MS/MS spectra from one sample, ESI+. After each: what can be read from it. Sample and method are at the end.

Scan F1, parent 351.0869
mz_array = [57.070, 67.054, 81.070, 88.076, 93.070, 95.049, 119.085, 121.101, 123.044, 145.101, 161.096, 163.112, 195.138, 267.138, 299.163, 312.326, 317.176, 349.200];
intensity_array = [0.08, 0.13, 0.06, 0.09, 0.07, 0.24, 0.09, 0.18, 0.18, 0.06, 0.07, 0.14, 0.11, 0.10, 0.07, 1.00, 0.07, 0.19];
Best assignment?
By mass alone: 145.101 C11H13+, 121.101 C9H13+, 119.085 C9H11+, 93.070 C7H9+, 88.076 C4H10NO+, 81.070 C6H9+, 67.054 C5H7+, 57.070 C4H9+. Elutes at 9.2 min.

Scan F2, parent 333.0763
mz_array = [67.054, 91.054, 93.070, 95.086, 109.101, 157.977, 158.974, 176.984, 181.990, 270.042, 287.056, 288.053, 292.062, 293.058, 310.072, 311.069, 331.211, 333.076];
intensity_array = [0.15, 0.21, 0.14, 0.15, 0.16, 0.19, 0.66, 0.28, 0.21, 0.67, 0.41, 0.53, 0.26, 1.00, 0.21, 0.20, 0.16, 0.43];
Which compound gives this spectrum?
Ion formula probably C20H13O5+. This spectrum alone may not be enough to confirm it. Some main peaks are unassigned, so the spectrum may be mixed. Elutes at 9.2 min.

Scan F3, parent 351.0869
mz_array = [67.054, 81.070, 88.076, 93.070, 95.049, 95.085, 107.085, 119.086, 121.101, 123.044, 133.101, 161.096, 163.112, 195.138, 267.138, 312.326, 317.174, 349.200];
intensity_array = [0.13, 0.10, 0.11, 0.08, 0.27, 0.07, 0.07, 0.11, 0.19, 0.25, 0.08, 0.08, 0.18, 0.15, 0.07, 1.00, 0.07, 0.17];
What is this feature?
By mass alone: 133.101 C10H13+, 121.101 C9H13+, 119.086 C9H11+, 107.085 C8H11+, 95.085 C7H11+, 93.070 C7H9+, 88.076 C4H10NO+, 81.070 C6H9+, 67.054 C5H7+. Elutes at 9.2 min.

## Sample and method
Mass spectrometer: Q Exactive
This injection: run type: standard; extract: ethyl acetate; method: C18 reverse phase, positive ESI, Q Exactive; material: altertoxin II
Title: Chemical and Genetic Fungal Diversity
